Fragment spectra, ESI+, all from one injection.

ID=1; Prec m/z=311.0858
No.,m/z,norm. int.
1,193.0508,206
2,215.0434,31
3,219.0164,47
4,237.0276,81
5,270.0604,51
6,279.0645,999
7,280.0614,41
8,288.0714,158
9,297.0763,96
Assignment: Likely metal adduct ion. Elutes at 1.7 min.

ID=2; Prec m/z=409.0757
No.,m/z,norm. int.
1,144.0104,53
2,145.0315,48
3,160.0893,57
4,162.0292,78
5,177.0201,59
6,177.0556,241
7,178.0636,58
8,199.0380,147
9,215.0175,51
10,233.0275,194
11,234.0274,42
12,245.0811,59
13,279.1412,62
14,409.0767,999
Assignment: [M+Na]+ of C16H18O11; probably O-Feruloylgalactaric acid, COc1cc(C=CC(=O)OC(C(=O)O)C(O)C(O)C(O)C(=O)O)ccc1O or a near isomer. A better scan would help confirm this. Elutes at 1.7 min.
Ranked candidates for C16H18O11 [M+Na]+: O-Feruloylgalactaric acid, COc1cc(C=CC(=O)OC(C(=O)O)C(O)C(O)C(O)C(=O)O)ccc1O, p=0.47; something else, p=0.53
Peak assignments: m/z 177.0556 C10H9O3+; m/z 245.0811 C14H13O4+; m/z 409.0767 C16H18NaO11+ precursor

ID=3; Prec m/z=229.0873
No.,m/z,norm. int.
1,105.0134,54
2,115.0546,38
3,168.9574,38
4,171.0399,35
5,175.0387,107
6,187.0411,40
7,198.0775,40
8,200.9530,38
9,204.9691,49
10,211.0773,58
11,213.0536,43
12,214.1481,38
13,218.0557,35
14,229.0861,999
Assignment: Losses from the precursor: H2O to 211.0773, C3H6 to 187.0411. Small ions: 115.0546 C9H7+. Elutes at 1.8 min.

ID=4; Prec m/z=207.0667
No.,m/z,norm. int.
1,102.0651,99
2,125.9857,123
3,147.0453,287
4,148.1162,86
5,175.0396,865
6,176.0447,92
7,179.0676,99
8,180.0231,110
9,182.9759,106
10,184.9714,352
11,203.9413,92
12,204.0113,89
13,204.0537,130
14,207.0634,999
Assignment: Ion formula probably C11H11O4+. Elutes at 1.8 min.

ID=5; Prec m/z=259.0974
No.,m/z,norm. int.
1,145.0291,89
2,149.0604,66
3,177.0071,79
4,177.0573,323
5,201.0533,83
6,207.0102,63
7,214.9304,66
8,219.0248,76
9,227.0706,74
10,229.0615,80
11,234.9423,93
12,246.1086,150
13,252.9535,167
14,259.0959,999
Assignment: Losses from the precursor: CH4O to 227.0706. Elutes at 1.8 min.

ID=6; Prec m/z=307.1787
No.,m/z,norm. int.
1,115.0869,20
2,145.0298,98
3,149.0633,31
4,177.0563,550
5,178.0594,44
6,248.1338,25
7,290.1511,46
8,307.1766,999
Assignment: Likely Feruloyl agmatine, COc1cc(C=CC(=O)NCCCCNC(=N)N)ccc1O (C15H22N4O3, [M+H]+). Likely class: Cinnamic acids and derivatives. Elutes at 1.8 min.
Ranked candidates for C15H22N4O3 [M+H]+: Feruloyl agmatine, COc1cc(C=CC(=O)NCCCCNC(=N)N)ccc1O, p=0.82; something else, p=0.18
Peak assignments: m/z 290.1511 C15H20N3O3+ loss of NH3; m/z 307.1766 C15H23N4O3+ precursor

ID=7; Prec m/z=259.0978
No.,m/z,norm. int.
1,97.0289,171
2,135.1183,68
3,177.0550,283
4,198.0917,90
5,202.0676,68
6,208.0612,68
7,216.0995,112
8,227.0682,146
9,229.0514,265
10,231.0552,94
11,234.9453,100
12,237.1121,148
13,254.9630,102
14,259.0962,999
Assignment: Ion formula probably C15H15O4+. Elutes at 1.8 min.

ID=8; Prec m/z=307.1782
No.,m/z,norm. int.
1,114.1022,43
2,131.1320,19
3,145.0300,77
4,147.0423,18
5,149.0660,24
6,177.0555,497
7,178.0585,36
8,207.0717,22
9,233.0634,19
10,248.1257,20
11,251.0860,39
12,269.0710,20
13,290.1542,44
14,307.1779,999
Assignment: Ion C15H23N4O3+, likely [M+H]+ of C15H22N4O3; structure open. A better scan would help confirm this. Elutes at 1.8 min.
Ranked candidates for C15H22N4O3 [M+H]+: Feruloyl agmatine, COc1cc(C=CC(=O)NCCCCNC(=N)N)ccc1O, p=0.12; something else, p=0.88
Peak assignments: m/z 114.1022 C5H12N3+; m/z 177.0555 C10H9O3+; m/z 307.1779 C15H23N4O3+ precursor

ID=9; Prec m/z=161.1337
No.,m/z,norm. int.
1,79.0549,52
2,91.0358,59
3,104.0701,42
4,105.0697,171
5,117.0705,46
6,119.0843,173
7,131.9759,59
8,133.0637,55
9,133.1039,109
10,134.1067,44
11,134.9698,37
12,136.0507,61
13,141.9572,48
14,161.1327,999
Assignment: Ion formula probably C12H17+. A better scan would help confirm this. Elutes at 1.9 min.

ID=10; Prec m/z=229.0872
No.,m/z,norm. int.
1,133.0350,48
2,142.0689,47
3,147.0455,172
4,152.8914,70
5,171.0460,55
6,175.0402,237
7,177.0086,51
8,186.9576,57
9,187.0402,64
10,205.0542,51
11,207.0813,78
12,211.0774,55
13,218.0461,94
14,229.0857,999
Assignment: Losses from the precursor: H2O to 211.0774, C3H6 to 187.0402. Elutes at 1.9 min.

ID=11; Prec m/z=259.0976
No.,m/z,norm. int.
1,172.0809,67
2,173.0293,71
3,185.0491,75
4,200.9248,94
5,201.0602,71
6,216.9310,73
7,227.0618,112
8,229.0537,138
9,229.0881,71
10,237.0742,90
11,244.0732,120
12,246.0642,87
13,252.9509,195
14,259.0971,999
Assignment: Ion formula C15H15O4+; adduct and structure open. A better scan would help confirm this. Elutes at 1.9 min.

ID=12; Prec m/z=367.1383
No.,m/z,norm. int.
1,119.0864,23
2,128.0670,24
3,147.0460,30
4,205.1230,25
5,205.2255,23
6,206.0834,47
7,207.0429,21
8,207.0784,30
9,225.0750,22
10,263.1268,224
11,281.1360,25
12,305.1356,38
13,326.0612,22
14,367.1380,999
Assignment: Ion formula probably C16H24NaO8+. A better scan would help confirm this. Elutes at 1.9 min.
Peak assignments: m/z 119.0864 C9H11+; m/z 205.1230 C13H17O2+; m/z 281.1360 C13H22NaO5+ loss of C3H2O3; m/z 305.1356 C15H22NaO5+ loss of CH2O3

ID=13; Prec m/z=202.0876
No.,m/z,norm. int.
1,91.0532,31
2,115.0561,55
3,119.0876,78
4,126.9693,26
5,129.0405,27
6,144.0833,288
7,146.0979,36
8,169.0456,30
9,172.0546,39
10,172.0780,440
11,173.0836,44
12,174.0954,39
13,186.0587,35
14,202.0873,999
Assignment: Ion formula probably C12H12NO2+. A better scan would help confirm this. Elutes at 1.9 min.

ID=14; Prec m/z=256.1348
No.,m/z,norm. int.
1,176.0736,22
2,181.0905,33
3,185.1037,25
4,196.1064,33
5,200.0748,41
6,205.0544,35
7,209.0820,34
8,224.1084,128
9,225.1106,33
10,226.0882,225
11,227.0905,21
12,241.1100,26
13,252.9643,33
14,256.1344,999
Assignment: Ion formula C16H18NO2+; adduct and structure open. A better scan would help confirm this. Elutes at 1.9 min.

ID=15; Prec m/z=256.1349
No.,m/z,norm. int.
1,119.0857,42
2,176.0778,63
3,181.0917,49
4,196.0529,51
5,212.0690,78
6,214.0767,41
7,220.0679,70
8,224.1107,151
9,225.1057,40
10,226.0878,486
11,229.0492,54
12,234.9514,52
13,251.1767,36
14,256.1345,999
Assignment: Ion formula C16H18NO2+; adduct and structure open. A better scan would help confirm this. Elutes at 1.9 min.
Peak assignments: m/z 119.0857 C9H11+; m/z 212.0690 C13H10NO2+ loss of C3H8; m/z 226.0878 C14H12NO2+ loss of C2H6; m/z 256.1345 C16H18NO2+ precursor

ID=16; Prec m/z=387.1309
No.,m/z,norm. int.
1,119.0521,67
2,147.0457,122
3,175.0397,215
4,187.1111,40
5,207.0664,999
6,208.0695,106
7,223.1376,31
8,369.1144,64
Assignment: [M+H]+ of C17H22O10; probably Sinapoylhexoside, COc1cc(C=CC(=O)OC2OC(CO)C(O)C(O)C2O)cc(OC)c1O or a near isomer. Likely class: Cinnamic acids and derivatives. Elutes at 1.9 min.
Ranked candidates for C17H22O10 [M+H]+: COc1cc(C=CC(=O)OCC2OC(O)C(O)C(O)C2O)cc(OC)c1O, p=0.11; Sinapoylhexoside, COc1cc(C=CC(=O)OC2OC(CO)C(O)C(O)C2O)cc(OC)c1O, p=0.10; something else, p=0.79
Peak assignments: m/z 175.0397 C10H7O3+; m/z 207.0664 C11H11O4+; m/z 369.1144 C17H21O9+ loss of H2O

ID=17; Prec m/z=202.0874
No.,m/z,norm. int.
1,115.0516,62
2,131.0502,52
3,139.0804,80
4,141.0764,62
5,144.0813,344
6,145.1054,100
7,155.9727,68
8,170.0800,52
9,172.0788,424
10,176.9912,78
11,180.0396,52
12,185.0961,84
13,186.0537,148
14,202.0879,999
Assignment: Ion formula C12H12NO2+; adduct and structure open. A better scan would help confirm this. Elutes at 1.9 min.

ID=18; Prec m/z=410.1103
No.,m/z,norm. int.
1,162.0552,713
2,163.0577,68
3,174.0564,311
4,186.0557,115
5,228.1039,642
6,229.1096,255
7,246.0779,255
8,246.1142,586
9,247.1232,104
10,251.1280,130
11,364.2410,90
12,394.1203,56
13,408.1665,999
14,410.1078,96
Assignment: Ion formula probably C18H20NO10+. A better scan would help confirm this. Elutes at 2.0 min.

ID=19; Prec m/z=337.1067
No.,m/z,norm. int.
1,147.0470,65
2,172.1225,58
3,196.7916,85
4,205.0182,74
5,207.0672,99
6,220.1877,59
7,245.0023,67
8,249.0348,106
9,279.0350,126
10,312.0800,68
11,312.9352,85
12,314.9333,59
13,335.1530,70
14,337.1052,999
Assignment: Ion formula probably C18H18NaO5+. A better scan would help confirm this. Elutes at 2.0 min.

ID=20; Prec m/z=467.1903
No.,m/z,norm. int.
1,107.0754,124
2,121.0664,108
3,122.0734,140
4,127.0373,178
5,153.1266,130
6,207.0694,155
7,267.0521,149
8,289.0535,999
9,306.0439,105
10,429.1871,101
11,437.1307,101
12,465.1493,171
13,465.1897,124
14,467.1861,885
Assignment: Ion formula probably C21H32NaO10+. A better scan would help confirm this. Elutes at 2.0 min.
Peak assignments: m/z 127.0373 C4H8NaO3+; m/z 153.1266 C10H17O+; m/z 467.1861 C21H32NaO10+ precursor

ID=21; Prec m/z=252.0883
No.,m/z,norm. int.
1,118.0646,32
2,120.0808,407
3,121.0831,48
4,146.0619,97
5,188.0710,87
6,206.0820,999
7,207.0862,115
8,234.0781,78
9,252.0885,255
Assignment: Likely n-carboxyacetyl-d-phenylalanine, O=C(O)CC(=O)NC(Cc1ccccc1)C(=O)O (C12H13NO5, [M+H]+). Likely class: Carboxylic acids and derivatives. Elutes at 2.0 min.
Ranked candidates for C12H13NO5 [M+H]+: n-carboxyacetyl-d-phenylalanine, O=C(O)CC(=O)NC(Cc1ccccc1)C(=O)O, p=0.74; something else, p=0.26
Peak assignments: m/z 120.0808 C8H10N+ phenylalanine immonium; m/z 188.0710 C11H10NO2+ loss of CH2O2 + H2O; m/z 206.0820 C11H12NO3+ loss of CH2O2; m/z 252.0885 C12H14NO5+ precursor

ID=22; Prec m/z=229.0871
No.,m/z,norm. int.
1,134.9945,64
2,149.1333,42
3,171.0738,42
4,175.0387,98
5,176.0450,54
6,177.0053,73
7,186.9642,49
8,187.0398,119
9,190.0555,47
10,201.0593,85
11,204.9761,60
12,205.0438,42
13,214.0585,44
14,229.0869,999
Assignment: Ion formula C14H13O3+; adduct and structure open. A better scan would help confirm this. Elutes at 2.0 min.

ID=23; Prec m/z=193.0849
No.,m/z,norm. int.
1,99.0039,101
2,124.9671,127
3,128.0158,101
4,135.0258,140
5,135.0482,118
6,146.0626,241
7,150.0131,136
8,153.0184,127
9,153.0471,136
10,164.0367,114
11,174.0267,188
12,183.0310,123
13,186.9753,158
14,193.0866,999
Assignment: Ion formula probably C11H13O3+. A better scan would help confirm this. Much of the strong signal is not assigned to this ion. Elutes at 2.0 min.

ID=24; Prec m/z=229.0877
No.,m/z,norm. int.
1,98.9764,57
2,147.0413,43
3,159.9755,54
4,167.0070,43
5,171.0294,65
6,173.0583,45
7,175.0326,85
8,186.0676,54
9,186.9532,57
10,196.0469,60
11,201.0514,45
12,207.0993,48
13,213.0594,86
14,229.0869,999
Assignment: Ion formula C14H13O3+; adduct and structure open. A better scan would help confirm this. Elutes at 2.1 min.

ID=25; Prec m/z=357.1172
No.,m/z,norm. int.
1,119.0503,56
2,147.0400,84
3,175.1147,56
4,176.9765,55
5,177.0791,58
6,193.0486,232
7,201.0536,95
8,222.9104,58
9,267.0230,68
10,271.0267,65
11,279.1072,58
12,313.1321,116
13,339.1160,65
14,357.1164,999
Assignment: Ion formula probably C16H21O9+. A better scan would help confirm this. Elutes at 2.1 min.

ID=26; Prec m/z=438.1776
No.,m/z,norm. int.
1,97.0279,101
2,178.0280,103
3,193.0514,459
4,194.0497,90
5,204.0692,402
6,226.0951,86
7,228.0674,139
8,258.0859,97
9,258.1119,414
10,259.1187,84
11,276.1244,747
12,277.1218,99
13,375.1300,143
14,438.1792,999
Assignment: Ion formula probably C21H28NO9+. Elutes at 2.1 min.
Peak assignments: m/z 97.0279 C5H5O2+; m/z 258.1119 C15H16NO3+; m/z 259.1187 C12H19O6+; m/z 276.1244 C15H18NO4+; m/z 277.1218 C19H17O2+; m/z 438.1792 C21H28NO9+ precursor

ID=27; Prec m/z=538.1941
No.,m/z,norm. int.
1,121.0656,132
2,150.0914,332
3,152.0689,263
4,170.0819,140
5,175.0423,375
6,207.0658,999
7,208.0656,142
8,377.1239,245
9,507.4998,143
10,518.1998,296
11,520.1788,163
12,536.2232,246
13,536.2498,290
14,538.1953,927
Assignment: Ion C25H32NO12+, likely [M+H]+ of C25H31NO12; structure open. A better scan would help confirm this. Elutes at 2.1 min.
Ranked candidates for C25H31NO12 [M+H]+: COc1cc(C=CC(=O)OCC2OC(OCc3cnc(C)c(O)c3CO)C(O)C(O)C2O)cc(OC)c1O (in silico), p=0.15; something else, p=0.85
Peak assignments: m/z 121.0656 C8H9O+; m/z 150.0914 C9H12NO+; m/z 170.0819 C8H12NO3+; m/z 207.0658 C11H11O4+; m/z 377.1239 C19H21O8+; m/z 520.1788 C25H30NO11+ loss of H2O; m/z 538.1953 C25H32NO12+ precursor

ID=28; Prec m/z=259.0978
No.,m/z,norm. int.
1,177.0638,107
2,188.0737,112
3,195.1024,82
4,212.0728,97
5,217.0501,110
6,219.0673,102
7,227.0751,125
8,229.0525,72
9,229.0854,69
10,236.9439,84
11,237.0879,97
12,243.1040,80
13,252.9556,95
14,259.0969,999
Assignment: Ion formula C15H15O4+; adduct and structure open. A better scan would help confirm this. Elutes at 2.1 min.

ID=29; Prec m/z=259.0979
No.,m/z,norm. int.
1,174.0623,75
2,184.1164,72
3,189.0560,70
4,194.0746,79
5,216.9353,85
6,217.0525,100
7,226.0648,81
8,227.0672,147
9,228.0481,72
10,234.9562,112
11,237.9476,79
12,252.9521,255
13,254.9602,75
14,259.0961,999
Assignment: Ion formula C15H15O4+; adduct and structure open. A better scan would help confirm this. Elutes at 2.1 min.

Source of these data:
Source: Citrus sinensis
MS platform: maXis 4G
Preparation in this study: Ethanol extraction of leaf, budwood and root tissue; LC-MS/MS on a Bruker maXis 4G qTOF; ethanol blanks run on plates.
This injection: extract: ethanol; disease rating: 1; strain: Hamlin scion; setting: orchard grove; health: Survivor; material: Roots; genotype: rootstock Swingle
Data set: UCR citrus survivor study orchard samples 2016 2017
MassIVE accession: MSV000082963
